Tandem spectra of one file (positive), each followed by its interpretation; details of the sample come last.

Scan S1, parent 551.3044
strong (>30%): 187.1484 [C14H19+] 189.1641 [C14H21+] 201.1639 [C15H21+] 205.1586 [C14H21O+] 407.3312 [C29H43O+] 435.3256 453.3361 [C30H45O3+]
medium (5-30%): 95.0862 [C7H11+] 107.0863 [C8H11+] 109.1018 [C8H13+] 119.0859 [C9H11+] 121.1017 [C9H13+] 133.1015 [C10H13+] 135.1169 [C10H15+] 145.1015 [C11H13+] 147.1168 [C11H15+] 149.1326 [C11H17+] 159.1169 [C12H15+] 161.1323 [C12H17+] 163.1483 [C12H19+] 173.1327 [C13H17+] 175.1485 [C13H19+] 177.1639 [C13H21+] 185.1326 [C14H17+] 203.1797 [C15H23+] 213.1638 [C16H21+] 215.1795 [C16H23+] 227.1791 [C17H23+] 233.1541 [C15H21O2+] 247.1692 [C16H23O2+] 285.1162 [C14H21O4S+] 287.1313 [C14H23O4S+] 389.3205 [C29H41+] 423.3256 [C29H43O2+] 425.3408 [C29H45O2+] 487.2865 [C29H43O4S+]
-> Ion formula probably C30H47O7S+. Retention time: 358 s.

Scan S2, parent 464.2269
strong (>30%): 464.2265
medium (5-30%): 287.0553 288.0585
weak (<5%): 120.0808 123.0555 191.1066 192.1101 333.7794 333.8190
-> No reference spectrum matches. Formula: undetermined. Low-mass fragments fit 123.0555 C6H7N2O+, 120.0808 C8H10N+. Retention time: 340 s.

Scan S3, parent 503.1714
strong (>30%): 459.1843 [C19H32NaO11+] 503.1737 [C20H32NaO13+ (precursor)]
medium (5-30%): 137.0597 [C8H9O2+] 175.0757 [C11H11O2+] 311.1268 323.1280 333.8288 359.0942 [C13H20NaO10+] 403.0835 [C14H20NaO12+] 417.1726 [C17H30NaO10+]
weak (<5%): 82.9673 134.9315 279.1046 291.1029 299.0613 [C9H15O11+] 333.7927 333.9105 362.0021
-> Likely formula C20H32O13 ([M+Na]+, ion C20H32NaO13+). Another ion of the same compound would help confirm this. Retention time: 284 s.

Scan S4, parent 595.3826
strong (>30%): 254.1499 [C12H20N3O3+] 339.2390 367.2346 [C18H31N4O4+] 452.3231 [C23H42N5O4+] 480.3185 [C24H42N5O5+] 595.3801 [C29H51N6O7+ (precursor)]
medium (5-30%): 70.0661 [C4H8N+] 86.0970 [C5H12N+] 116.0710 [C5H10NO2+] 139.0108 155.0818 [C7H11N2O2+] 183.1498 [C10H19N2O+] 211.1442 [C11H19N2O2+] 226.1556 [C11H20N3O2+] 229.1554 [C11H21N2O3+] 258.9132 268.1663 [C13H22N3O3+] 287.0564
weak (<5%): 60.9890
-> Likely formula C29H50N6O7 ([M+H]+, ion C29H51N6O7+). Retention time: 264 s.

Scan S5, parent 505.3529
strong (>30%): 187.1484 [C14H19+] 205.1590 [C14H21O+] 469.3313 [C30H45O4+]
medium (5-30%): 95.0863 [C7H11+] 119.0859 [C9H11+] 131.0856 [C10H11+] 145.1010 [C11H13+] 147.1171 [C11H15+] 149.1329 [C11H17+] 159.1174 [C12H15+] 161.1329 [C12H17+] 163.1483 [C12H19+] 173.1328 [C13H17+] 175.1481 [C13H19+] 177.1642 [C13H21+] 185.1328 [C14H17+] 189.1639 [C14H21+] 191.1433 [C13H19O+] 193.1589 [C13H21O+] 199.1485 [C15H19+] 201.1641 [C15H21+] 203.1429 [C14H19O+] 203.1795 [C15H23+] 213.1640 [C16H21+] 219.1751 [C15H23O+] 221.1540 [C14H21O2+] 393.3142 [C28H41O+] 395.3328 [C28H43O+] 405.3167 [C29H41O+] 407.3309 [C29H43O+] 411.3263 [C28H43O2+] 423.3252 [C29H43O2+] 439.3236 441.3358 [C29H45O3+] 451.3222 [C30H43O3+] 457.3313 [C29H45O4+]
-> [M+H]+ of C30H48O6; a weak lead is Arjungenin, CC1(C)CCC2(C(=O)O)CCC3(C)C(=CCC4C5(C)CC(O)C(O)C(C)(CO)C5CCC43C)C2C1O or something close to it. Likely class: Prenol lipids. Retention time: 270 s.
Structure candidates for C30H48O6 [M+H]+, most likely first: Myrianthic acid, CC1CCC2(C(=O)O)CCC3(C)C(=CCC4C5(C)CC(O)C(O)C(C)(CO)C5CCC43C)C2C1(C)O: 15%; Arjungenin, CC1(C)CCC2(C(=O)O)CCC3(C)C(=CCC4C5(C)CC(O)C(O)C(C)(CO)C5CCC43C)C2C1O: 10%; 1,2,3,19-Tetrahydroxyurs-12-en-28-oic acid, CC1CCC2(C(=O)O)CCC3(C)C(=CCC4C5(C)C(O)C(O)C(O)C(C)(C)C5CCC43C)C2C1(C)O: 4%; other: 71%

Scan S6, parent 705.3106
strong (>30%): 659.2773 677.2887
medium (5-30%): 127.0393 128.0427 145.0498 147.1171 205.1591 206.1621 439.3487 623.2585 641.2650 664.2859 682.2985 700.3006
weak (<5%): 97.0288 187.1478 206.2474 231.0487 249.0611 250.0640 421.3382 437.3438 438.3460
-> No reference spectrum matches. Formula: undetermined. Low-mass fragments fit 147.1171 C11H15+, 127.0393 C6H7O3+. Retention time: 338 s.

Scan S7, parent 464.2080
strong (>30%): 464.2071 [C27H30NO6+ (precursor)]
medium (5-30%): 191.1068 [C12H15O2+] 288.0587
weak (<5%): 124.0396 [C6H6NO2+] 135.0805 [C9H11O+] 161.0964 [C11H13O+] 173.0963 [C12H13O+] 207.0995 287.0558 [C15H11O6+] 333.8151 421.2213 446.1965 [C27H28NO5+]
-> Ion formula probably C27H30NO6+. This scan alone may not settle the call. Retention time: 364 s.

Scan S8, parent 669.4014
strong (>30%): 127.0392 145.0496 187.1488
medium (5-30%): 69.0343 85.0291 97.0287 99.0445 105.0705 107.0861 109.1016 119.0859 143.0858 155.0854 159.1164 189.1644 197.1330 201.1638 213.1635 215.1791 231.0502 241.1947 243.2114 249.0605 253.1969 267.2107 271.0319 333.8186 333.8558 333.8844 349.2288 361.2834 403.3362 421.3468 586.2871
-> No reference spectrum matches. Ranked ion formulas (unconfirmed): C39H57O9+ 0.21. Low-mass fragments fit 159.1164 C12H15+, 155.0854 C12H11+, 143.0858 C11H11+, 127.0392 C6H7O3+, 119.0859 C9H11+, 109.1016 C8H13+, 107.0861 C8H11+, 105.0705 C8H9+, 99.0445 C5H7O2+, 97.0287 C5H5O2+, 85.0291 C4H5O2+, 69.0343 C4H5O+. Retention time: 368 s.

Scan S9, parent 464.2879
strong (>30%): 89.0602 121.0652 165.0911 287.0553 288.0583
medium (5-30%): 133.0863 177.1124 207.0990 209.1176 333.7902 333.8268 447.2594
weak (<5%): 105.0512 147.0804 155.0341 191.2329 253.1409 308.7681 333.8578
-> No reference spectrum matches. Formula: undetermined. Low-mass fragments fit 133.0863 C6H13O3+, 121.0652 C8H9O+, 89.0602 C4H9O2+. Commonly read as 133.0863 (polyethylene glycol unit), 89.0602 (polyethylene glycol unit), though other structures fit. Retention time: 360 s.

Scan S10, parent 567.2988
strong (>30%): 187.1483 [C14H19+] 189.1639 [C14H21+] 199.1483 [C15H19+] 201.1638 [C15H21+] 203.1799 [C15H23+] 205.1589 [C14H21O+] 209.1539 [C13H21O2+] 235.1693 [C15H23O2+] 405.3150 [C29H41O+] 441.3382 [C29H45O3+] 451.3213
medium (5-30%): 95.0861 [C7H11+] 107.0861 [C8H11+] 119.0860 [C9H11+] 133.1009 [C10H13+] 145.1012 [C11H13+] 149.1327 [C11H17+] 159.1172 [C12H15+] 161.1327 [C12H17+] 163.1487 [C12H19+] 173.1330 [C13H17+] 175.1484 [C13H19+] 177.1636 [C13H21+] 191.1428 [C13H19O+] 191.1796 [C14H23+] 203.1439 [C14H19O+] 217.1588 [C15H21O+] 221.1530 [C14H21O2+] 239.1636 [C14H23O3+] 247.1685 [C16H23O2+] 257.1905 [C18H25O+] 407.3318 [C29H43O+] 423.3266 [C29H43O2+] 433.3099 443.3513 [C29H47O3+] 521.2928 [C29H45O6S+]
-> Likely formula C30H46O8S ([M+H]+, ion C30H47O8S+). Retention time: 308 s.

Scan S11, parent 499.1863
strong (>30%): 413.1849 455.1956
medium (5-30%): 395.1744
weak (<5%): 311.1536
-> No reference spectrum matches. Ranked ion formulas (unconfirmed): C29H27N2O6+ 0.35; C20H37O10P2+ 0.33. Mass differences fit CO2 to 455.1956, C3H2O3 to 413.1849. Retention time: 293 s.

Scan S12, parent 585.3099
strong (>30%): 173.1328 [C13H17+] 175.1484 [C13H19+] 187.1481 [C14H19+] 189.1639 [C14H21+] 201.1638 [C15H21+] 205.1589 [C14H21O+] 405.3138 [C29H41O+] 423.3252 [C29H43O2+] 441.3374 [C29H45O3+] 451.3215 453.2234 469.3314
medium (5-30%): 81.0707 [C6H9+] 95.0860 [C7H11+] 109.1014 [C8H13+] 145.1014 [C11H13+] 159.1175 [C12H15+] 163.1481 [C12H19+] 177.1637 [C13H21+] 185.1329 [C14H17+] 199.1491 [C15H19+] 203.1433 [C14H19O+] 203.1804 [C15H23+] 207.1750 [C14H23O+] 217.1582 [C15H21O+] 219.1745 [C15H23O+] 221.1541 [C14H21O2+] 231.1751 [C16H23O+] 333.7754 333.8143 393.3145 [C28H41O+] 411.3239 433.3134 [C27H45O2S+] 439.3207 [C29H43O3+] 457.3314 [C29H45O4+] 467.2618 [C29H39O3S+]
-> Likely formula C30H48O9S ([M+H]+, ion C30H49O9S+). Retention time: 335 s.

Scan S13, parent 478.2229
strong (>30%): 177.0330
medium (5-30%): 130.0502 [C5H8NO3+] 149.0380 195.0433 [C13H7O2+] 288.0649 [C18H10NO3+] 306.0755 [C18H12NO4+]
weak (<5%): 76.0401 81.0705 [C6H9+] 131.0451 160.0063 178.0170 231.0434 289.0500 324.0859
-> Ion formula probably C28H32NO6+. Another ion of the same compound would help confirm this. Retention time: 253 s.

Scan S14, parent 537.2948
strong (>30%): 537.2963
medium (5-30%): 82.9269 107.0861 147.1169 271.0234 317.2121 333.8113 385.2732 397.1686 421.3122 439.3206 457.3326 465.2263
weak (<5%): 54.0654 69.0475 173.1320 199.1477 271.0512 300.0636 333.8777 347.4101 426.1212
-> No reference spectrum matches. Formula: undetermined. Low-mass fragments fit 173.1320 C13H17+, 147.1169 C11H15+, 107.0861 C8H11+. Retention time: 371 s.

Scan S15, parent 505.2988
strong (>30%): 187.1483 [C14H19+] 201.1640 [C15H21+] 205.1590 [C14H21O+] 223.1696 [C14H23O2+] 425.3417 [C29H45O2+]
medium (5-30%): 81.0705 [C6H9+] 93.0704 [C7H9+] 95.0861 [C7H11+] 107.0859 [C8H11+] 109.1016 [C8H13+] 119.0856 [C9H11+] 121.1013 [C9H13+] 133.1014 [C10H13+] 135.1169 [C10H15+] 145.1016 [C11H13+] 147.1169 [C11H15+] 149.1322 [C11H17+] 159.1171 [C12H15+] 161.1325 [C12H17+] 163.1483 [C12H19+] 173.1325 [C13H17+] 175.1483 [C13H19+] 177.1640 [C13H21+] 185.1327 [C14H17+] 189.1640 [C14H21+] 199.1483 [C15H19+] 203.1799 [C15H23+] 219.1750 [C15H23O+] 227.1793 [C17H23+] 299.1313 [C15H23O4S+] 303.1259 [C14H23O5S+] 389.3196 407.3310 [C29H43O+] 505.2977 [C29H45O5S+ (precursor)]
weak (<5%): 123.1168 [C9H15+] 213.1633 [C16H21+]
-> Ion formula probably C29H45O5S+. Retention time: 357 s.

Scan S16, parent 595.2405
strong (>30%): 329.1749 [C20H25O4+] 347.1857 [C20H27O5+]
medium (5-30%): 245.1176 [C15H17O3+] 261.1118 [C15H17O4+] 283.1689 [C19H23O2+] 301.1801 [C19H25O3+] 311.1648 [C20H23O3+] 333.8078 333.8478 335.2600 [C21H35O3+]
weak (<5%): 85.0292 [C4H5O2+] 99.0809 [C6H11O+] 127.0395 157.9162 166.1960 191.9744 271.1325 308.2949 372.0443
-> Likely formula C29H38O13 ([M+H]+, ion C29H39O13+). Likely class: Prenol lipids. Retention time: 369 s.

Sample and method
Sample origin: Melissa officinalis
MS platform: Orbitrap Fusion
Sample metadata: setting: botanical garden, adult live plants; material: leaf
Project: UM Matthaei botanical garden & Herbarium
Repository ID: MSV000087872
